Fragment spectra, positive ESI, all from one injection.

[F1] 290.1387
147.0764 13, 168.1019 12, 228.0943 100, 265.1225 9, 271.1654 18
C16H20NO4+; most likely C16H19NO4 as [M+H]+. No structure assigned. Some main peaks are unassigned, so the spectrum may be mixed. CE 35.

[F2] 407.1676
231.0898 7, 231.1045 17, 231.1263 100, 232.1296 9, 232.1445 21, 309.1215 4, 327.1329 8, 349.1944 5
Ion formula C19H28NaO8+; adduct and structure open. A better scan would help confirm this. Some main peaks are unassigned, so the spectrum may be mixed. CE 35.

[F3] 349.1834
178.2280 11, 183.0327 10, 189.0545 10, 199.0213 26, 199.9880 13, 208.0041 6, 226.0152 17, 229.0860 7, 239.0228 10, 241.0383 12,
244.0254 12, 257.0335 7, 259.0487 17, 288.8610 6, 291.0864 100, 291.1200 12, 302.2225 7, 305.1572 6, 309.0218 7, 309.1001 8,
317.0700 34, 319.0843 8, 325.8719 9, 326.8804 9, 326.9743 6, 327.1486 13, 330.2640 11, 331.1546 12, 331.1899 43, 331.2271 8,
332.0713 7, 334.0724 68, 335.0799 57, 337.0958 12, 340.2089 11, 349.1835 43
Reads as iron adduct ion (FeC14H33N2O4+). CE 35.

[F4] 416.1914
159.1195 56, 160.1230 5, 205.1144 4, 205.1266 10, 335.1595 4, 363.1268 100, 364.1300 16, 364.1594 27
Best ion formula, uncertain: C19H30NO9+. Some main peaks are unassigned, so the spectrum may be mixed. CE 35.

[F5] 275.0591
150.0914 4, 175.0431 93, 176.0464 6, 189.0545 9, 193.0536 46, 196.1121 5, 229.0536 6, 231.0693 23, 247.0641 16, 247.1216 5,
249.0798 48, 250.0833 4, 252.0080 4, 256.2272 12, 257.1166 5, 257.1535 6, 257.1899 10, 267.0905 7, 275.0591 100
Reads as calcium adduct ion (CaC13H15O4+). CE 35.

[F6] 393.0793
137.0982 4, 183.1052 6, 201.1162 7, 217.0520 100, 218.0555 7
C16H18NaO10+; most likely C16H18O10 as [M+Na]+. No structure assigned. CE 35.

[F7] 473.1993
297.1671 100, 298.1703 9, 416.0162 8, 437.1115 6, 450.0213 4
C20H34NaO11+; most likely C20H34O11 as [M+Na]+. No structure assigned. CE 35.
Fragment ions: 297.1671 = C14H26NaO5+

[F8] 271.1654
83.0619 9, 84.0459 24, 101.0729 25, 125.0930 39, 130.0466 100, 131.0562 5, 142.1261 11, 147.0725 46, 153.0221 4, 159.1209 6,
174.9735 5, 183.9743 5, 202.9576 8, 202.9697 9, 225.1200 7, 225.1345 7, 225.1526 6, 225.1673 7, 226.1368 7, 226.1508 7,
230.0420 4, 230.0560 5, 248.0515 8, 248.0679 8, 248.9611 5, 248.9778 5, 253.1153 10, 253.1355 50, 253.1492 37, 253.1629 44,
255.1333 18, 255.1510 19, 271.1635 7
C13H23N2O4+; most likely C13H22N2O4 as [M+H]+. No structure assigned. Some main peaks are unassigned, so the spectrum may be mixed. CE 35.

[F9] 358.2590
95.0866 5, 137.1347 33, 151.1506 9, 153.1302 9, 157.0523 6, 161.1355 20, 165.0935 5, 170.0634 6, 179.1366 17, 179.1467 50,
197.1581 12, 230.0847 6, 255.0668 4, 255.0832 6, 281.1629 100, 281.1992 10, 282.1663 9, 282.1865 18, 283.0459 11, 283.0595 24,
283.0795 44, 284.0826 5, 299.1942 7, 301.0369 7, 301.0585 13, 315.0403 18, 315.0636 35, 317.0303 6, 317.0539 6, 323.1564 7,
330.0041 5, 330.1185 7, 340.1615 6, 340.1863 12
Best ion formula, uncertain: C19H36NO5+. Some main peaks are unassigned, so the spectrum may be mixed. CE 35.

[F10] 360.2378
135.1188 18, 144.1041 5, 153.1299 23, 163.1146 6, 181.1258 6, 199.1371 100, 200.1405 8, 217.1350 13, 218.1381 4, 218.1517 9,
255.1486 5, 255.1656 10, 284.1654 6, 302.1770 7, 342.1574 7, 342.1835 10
Best ion formula, uncertain: C18H34NO6+. Some main peaks are unassigned, so the spectrum may be mixed. CE 35.

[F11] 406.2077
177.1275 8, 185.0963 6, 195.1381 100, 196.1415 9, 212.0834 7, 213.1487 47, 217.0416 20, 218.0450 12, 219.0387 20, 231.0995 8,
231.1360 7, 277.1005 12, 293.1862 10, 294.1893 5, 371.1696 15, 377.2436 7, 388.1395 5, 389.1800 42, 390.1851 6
Best ion formula, uncertain: C18H32NO9+. CE 35.
Fragment ions: 177.1275 = C12H17O+ | 185.0963 = C13H13O+ | 195.1381 = C12H19O2+ | 213.1487 = C12H21O3+ | 218.0450 = C11H8NO4+ | 231.1360 = C15H19O2+ | 294.1893 = C13H28NO6+ | 371.1696 = C18H27O8+ (loss of H2O + NH3) | 389.1800 = C18H29O9+ (loss of NH3)

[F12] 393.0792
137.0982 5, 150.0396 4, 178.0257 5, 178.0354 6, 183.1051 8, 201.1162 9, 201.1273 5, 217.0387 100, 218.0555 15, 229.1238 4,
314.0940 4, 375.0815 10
Ion formula C16H18NaO10+; adduct and structure open. A better scan would help confirm this. Some main peaks are unassigned, so the spectrum may be mixed. CE 35.

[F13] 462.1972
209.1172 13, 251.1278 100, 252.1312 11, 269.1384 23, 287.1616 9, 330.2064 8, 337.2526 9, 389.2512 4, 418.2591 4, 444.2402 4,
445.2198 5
C20H32NO11+; most likely C20H28O11 as [M+NH4]+. No structure assigned. CE 35.
Fragment ions: 209.1172 = C12H17O3+ | 251.1278 = C14H19O4+ | 269.1384 = C14H21O5+ | 287.1616 = C18H23O3+

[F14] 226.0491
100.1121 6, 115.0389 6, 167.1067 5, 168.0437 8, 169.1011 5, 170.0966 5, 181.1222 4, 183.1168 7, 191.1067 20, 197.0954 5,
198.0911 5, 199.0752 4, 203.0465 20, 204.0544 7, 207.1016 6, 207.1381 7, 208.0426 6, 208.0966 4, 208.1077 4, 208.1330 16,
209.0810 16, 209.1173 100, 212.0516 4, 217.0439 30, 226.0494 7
Reads as calcium adduct ion (CaC6H17NO3Cl+). CE 35.

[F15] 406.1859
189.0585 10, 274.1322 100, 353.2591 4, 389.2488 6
Best ion formula, uncertain: C21H28NO7+. This ion alone may not settle the call. Some main peaks are unassigned, so the spectrum may be mixed. CE 35.

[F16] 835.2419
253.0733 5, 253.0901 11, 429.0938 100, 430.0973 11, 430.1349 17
Best ion formula, uncertain: C40H44NaO18+. A better scan would help confirm this. CE 35.
Structure candidates for C20H22O9 [2M+Na]+, most likely first: Naproxen Glucuronide, COc1ccc2cc(C(C)C(=O)OC3OC(C(=O)O)C(O)C(O)C3O)ccc2c1 (0.30) | something else (0.70)
Fragment ions: 253.0901 = C9H17O8+
